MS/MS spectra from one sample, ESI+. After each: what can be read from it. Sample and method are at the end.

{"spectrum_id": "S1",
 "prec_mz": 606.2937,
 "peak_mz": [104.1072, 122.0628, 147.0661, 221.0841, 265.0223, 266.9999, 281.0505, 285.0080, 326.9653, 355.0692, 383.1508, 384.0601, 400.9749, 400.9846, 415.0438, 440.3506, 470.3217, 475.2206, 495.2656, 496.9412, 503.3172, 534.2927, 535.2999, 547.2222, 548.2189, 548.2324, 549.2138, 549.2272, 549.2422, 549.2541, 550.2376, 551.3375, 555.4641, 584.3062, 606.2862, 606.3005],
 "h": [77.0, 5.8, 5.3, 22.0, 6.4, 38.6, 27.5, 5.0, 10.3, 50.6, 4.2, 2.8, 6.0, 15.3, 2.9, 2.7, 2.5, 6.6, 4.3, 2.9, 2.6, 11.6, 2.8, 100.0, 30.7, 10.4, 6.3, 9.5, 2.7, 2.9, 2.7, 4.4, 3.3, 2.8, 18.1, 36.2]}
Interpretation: Losses from the precursor: C3H9N to 547.2222. Fragments with one fitting formula: 104.1072 C5H14NO+. Observed at 211 s. CE 15.

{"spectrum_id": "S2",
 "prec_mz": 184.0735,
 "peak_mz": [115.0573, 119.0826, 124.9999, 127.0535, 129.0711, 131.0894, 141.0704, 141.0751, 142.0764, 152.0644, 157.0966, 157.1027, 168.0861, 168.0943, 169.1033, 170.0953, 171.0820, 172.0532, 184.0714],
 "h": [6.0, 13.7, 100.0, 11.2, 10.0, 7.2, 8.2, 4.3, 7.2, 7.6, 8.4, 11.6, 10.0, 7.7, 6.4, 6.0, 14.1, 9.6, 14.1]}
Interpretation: Losses from the precursor: C3H9N to 124.9999. Ion formula C5H15NO4P+; adduct and structure open. A better scan would help confirm this. (p = 0.98). Observed at 127 s. CE 15.

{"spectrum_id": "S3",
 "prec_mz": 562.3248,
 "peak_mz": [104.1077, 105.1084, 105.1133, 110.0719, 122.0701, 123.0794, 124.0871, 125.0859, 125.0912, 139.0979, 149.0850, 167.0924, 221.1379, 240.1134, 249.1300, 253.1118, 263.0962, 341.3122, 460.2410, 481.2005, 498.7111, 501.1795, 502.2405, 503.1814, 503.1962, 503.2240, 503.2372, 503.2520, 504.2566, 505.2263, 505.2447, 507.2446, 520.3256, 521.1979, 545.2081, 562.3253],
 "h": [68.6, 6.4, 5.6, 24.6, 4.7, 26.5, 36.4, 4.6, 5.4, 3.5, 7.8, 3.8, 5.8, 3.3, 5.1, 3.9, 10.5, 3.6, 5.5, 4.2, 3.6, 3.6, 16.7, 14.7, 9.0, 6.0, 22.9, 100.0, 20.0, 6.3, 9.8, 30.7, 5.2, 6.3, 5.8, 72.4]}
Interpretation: Fragments with one fitting formula: 124.0871 C6H10N3+, 104.1077 C5H14NO+. Observed at 220 s. CE 15.

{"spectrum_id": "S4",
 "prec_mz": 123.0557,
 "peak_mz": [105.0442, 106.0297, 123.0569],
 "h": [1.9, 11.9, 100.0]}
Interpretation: Losses from the precursor: NH3 to 106.0297. Fragment formulas: 106.0297 C6H4NO+, 105.0442 C6H5N2+. Likely formula C6H6N2O ([M+H]+, ion C6H7N2O+). (p = 0.80). Observed at 167 s. CE 15.

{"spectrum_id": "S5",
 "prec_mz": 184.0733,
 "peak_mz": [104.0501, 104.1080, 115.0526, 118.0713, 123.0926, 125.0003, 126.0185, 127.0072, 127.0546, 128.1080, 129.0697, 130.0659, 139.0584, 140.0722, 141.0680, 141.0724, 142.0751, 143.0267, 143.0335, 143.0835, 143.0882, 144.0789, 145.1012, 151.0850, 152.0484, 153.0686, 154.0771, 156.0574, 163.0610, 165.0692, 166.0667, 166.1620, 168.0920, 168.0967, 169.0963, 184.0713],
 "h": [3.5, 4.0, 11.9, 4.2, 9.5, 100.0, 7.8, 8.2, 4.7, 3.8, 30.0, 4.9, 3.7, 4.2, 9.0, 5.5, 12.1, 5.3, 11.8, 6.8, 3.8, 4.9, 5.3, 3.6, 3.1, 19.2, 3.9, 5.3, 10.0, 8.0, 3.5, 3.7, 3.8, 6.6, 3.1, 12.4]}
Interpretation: Losses from the precursor: C3H9N to 125.0003. Ion formula probably C5H15NO4P+. A better scan would help confirm this. (p = 0.74). Observed at 191 s. CE 15.
Ranked candidates for C5H14NO4P [M+H]+: Phosphocholine, C[N+](C)(C)CCOP(=O)([O-])O 0.18; not listed 0.82

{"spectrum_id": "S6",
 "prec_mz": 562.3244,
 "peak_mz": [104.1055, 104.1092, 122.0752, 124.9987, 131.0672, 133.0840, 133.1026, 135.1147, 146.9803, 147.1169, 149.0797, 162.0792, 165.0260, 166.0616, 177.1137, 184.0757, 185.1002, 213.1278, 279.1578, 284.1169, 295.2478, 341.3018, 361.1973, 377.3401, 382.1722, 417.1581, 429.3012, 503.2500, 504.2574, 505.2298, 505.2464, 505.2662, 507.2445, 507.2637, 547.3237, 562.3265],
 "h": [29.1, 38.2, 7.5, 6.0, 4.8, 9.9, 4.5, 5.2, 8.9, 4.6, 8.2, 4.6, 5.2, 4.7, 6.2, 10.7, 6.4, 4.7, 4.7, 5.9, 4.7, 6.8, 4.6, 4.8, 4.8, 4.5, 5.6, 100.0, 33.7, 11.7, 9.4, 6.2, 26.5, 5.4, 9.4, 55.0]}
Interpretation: Ion formula probably C26H54KNO7P+. This ion alone may not settle the call. Observed at 186 s. CE 15.

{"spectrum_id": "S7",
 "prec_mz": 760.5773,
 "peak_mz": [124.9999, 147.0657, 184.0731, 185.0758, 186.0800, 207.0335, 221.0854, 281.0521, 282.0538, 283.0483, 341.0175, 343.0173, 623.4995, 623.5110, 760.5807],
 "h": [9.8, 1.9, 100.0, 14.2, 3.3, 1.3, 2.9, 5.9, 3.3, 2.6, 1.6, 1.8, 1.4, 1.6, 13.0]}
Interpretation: Probably PC 34:2, C42H80NO8P, as [M+H]+. What was isolated is the M+2 isotope of that ion. (p = 0.79). Observed at 151 s. CE 15.

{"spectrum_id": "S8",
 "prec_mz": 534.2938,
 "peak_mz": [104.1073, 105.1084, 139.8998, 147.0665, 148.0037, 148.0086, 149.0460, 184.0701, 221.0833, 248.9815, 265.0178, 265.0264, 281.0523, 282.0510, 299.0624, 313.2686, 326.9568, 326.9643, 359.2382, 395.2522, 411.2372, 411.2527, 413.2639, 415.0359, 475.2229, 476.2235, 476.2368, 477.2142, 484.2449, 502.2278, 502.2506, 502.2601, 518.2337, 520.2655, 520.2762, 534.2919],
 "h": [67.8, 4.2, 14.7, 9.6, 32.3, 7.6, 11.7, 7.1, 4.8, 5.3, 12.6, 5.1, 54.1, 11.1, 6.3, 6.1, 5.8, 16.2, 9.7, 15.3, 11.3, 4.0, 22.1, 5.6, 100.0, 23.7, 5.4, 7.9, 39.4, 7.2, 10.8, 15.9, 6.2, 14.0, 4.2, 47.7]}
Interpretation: Losses from the precursor: C3H9N to 475.2229. Ion formula probably C24H50KNO7P+. This ion alone may not settle the call. Observed at 181 s. CE 15.

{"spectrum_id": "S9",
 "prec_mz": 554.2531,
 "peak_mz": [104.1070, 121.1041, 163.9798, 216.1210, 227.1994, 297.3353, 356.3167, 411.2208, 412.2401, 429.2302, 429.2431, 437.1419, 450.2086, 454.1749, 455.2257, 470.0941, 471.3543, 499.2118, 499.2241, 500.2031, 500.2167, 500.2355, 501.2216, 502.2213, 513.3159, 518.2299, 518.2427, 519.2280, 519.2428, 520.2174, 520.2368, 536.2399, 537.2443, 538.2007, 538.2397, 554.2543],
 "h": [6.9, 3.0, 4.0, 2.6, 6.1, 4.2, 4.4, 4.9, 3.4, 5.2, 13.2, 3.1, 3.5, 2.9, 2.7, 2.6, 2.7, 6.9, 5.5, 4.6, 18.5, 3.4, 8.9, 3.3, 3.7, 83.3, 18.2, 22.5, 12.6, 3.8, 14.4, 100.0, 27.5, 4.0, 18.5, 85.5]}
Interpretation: Ion formula probably C26H45KNO7S+. This ion alone may not settle the call. Observed at 144 s. CE 15.

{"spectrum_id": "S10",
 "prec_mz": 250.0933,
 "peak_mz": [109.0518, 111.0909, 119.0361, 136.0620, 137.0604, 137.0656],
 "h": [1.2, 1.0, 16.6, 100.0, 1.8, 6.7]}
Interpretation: Ion formula C10H12N5O3+; adduct and structure open. A better scan would help confirm this. (p = 0.97). Observed at 152 s. CE 15.
Ranked candidates: Adenosine, Nc1ncnc2c1ncn2C1OC(CO)C(O)C1O as [M+H-H2O]+ 0.30; Nc1ncnc2c1ncn2C1OC(CO)=CC1O as [M+H]+ 0.06; 5-(6-aminopurin-9-yl)-3-hydroxyoxolane-2-carbaldehyde, Nc1ncnc2c1ncn2C1CC(O)C(C=O)O1 as [M+H]+ 0.04; not listed 0.60

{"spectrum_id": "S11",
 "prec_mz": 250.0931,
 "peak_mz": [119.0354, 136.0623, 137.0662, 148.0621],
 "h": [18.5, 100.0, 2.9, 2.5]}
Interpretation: Ion formula C10H12N5O3+; adduct and structure open. A better scan would help confirm this. (p = 0.98). Observed at 133 s. CE 15.
Ranked candidates: Adenosine, Nc1ncnc2c1ncn2C1OC(CO)C(O)C1O as [M+H-H2O]+ 0.30; Nc1ncnc2c1ncn2C1OC(CO)=CC1O as [M+H]+ 0.06; 5-(6-aminopurin-9-yl)-3-hydroxyoxolane-2-carbaldehyde, Nc1ncnc2c1ncn2C1CC(O)C(C=O)O1 as [M+H]+ 0.04; not listed 0.60

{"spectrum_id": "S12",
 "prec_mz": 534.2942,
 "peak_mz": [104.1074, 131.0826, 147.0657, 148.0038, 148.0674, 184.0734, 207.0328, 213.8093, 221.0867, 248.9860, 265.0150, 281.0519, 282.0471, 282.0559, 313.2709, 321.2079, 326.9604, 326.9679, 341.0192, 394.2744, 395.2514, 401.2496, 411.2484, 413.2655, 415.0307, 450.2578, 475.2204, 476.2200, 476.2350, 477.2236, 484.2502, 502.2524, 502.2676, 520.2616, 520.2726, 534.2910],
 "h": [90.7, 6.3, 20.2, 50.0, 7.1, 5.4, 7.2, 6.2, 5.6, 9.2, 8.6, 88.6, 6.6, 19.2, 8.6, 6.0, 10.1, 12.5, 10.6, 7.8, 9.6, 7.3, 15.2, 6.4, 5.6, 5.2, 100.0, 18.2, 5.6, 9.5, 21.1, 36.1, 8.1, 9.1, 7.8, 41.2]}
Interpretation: Assigned ions: 476.2200 C20H40KNO7P+, 147.0657 C6H11O4+, 104.1074 C5H14NO+. Ion formula probably C24H50KNO7P+. Observed at 135 s. CE 15.

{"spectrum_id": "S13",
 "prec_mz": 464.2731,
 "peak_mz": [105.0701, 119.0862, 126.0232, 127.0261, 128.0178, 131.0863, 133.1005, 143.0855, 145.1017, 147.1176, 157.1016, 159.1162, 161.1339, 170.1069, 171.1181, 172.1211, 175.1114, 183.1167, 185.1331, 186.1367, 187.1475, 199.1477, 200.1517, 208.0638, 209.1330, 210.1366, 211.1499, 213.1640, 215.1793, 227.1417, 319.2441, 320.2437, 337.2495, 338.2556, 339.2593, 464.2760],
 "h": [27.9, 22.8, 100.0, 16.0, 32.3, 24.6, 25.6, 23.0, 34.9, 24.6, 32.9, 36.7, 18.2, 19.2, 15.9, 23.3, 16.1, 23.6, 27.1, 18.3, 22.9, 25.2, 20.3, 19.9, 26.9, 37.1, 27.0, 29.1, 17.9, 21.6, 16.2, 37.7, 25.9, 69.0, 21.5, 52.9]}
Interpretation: Ion formula probably C28H38N3OS+. A better scan would help confirm this. Observed at 173 s. CE 15.

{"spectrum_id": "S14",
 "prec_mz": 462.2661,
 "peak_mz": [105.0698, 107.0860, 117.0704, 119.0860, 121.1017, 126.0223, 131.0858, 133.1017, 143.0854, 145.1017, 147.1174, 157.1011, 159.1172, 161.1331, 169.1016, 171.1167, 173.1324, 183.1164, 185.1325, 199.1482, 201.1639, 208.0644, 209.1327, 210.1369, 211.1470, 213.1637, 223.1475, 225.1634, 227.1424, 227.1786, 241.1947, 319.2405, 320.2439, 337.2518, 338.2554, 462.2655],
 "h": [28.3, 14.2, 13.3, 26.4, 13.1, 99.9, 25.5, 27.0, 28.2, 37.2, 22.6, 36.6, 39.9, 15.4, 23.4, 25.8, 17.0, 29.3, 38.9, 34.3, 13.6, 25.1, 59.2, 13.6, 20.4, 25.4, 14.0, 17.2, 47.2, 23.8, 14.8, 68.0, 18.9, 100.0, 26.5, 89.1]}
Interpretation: Fragments with one fitting formula: 159.1172 C12H15+, 157.1011 C12H13+, 145.1017 C11H13+, 143.0854 C11H11+, 105.0698 C8H9+. Observed at 175 s. CE 15.

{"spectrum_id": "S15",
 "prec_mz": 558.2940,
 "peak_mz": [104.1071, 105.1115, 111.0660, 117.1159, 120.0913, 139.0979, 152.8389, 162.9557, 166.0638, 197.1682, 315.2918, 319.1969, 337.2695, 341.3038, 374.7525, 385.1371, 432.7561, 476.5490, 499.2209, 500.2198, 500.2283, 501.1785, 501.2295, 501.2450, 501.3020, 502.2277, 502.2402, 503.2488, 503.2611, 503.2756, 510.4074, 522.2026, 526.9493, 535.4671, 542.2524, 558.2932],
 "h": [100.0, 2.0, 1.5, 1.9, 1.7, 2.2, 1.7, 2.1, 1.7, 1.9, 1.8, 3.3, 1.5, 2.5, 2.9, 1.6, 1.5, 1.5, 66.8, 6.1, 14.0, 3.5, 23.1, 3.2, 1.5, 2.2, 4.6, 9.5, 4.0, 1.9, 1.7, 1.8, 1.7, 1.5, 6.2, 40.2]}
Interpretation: Ion formula probably C26H50KNO7P+. This ion alone may not settle the call. Observed at 222 s. CE 15.

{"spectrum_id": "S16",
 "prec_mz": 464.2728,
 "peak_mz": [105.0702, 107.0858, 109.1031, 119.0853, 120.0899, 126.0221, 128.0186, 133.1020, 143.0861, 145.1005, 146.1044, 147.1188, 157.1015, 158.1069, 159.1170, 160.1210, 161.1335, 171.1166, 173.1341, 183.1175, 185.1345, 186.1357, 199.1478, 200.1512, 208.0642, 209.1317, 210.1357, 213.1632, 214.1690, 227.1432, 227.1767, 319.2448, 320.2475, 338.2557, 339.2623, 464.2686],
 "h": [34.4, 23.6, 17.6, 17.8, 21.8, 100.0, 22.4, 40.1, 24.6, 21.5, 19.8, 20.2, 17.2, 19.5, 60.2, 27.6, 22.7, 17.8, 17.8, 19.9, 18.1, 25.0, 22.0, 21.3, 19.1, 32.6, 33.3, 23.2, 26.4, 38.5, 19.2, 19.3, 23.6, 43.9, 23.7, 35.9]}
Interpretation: Fragments with one fitting formula: 159.1170 C12H15+, 143.0861 C11H11+, 133.1020 C10H13+, 107.0858 C8H11+, 105.0702 C8H9+. Observed at 189 s. CE 15.

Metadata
Mass spectrometer: Waters SYNAPT G2-S
